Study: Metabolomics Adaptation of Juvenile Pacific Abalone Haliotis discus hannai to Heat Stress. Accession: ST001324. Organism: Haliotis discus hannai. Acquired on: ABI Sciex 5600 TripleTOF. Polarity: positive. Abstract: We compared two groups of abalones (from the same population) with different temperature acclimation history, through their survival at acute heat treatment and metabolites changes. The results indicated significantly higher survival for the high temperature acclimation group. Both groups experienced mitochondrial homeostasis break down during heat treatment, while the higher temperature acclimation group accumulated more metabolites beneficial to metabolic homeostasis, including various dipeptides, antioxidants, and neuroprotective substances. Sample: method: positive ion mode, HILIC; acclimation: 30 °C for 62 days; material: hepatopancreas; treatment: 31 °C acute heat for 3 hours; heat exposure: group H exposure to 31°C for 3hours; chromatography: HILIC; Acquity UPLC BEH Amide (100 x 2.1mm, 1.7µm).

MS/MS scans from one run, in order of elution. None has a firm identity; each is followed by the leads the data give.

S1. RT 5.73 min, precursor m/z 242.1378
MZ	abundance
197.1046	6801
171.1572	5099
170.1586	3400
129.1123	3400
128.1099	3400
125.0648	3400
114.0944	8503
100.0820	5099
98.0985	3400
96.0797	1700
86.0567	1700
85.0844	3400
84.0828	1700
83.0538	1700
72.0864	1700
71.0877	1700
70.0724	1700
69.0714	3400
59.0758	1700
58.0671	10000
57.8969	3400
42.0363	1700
The ion is C12H20NO4+. This ion alone may not settle the call.

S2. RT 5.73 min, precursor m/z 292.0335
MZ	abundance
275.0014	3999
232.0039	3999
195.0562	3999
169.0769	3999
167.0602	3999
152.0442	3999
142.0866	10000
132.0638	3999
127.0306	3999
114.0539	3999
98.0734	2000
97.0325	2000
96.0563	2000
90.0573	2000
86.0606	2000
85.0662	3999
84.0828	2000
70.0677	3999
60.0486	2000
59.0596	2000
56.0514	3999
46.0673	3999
Small ions: 86.0606 C4H8NO+, 84.0828 C5H10N+, 59.0596 C2H7N2+, 56.0514 C3H6N+.

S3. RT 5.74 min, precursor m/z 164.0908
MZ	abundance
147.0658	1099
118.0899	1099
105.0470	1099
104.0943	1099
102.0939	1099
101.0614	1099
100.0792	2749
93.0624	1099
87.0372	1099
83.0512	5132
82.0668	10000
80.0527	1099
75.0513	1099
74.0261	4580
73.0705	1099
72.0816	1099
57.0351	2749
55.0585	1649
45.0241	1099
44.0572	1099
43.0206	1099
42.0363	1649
The ion is C6H14NO4+. Much of the strong signal is not assigned to this ion.
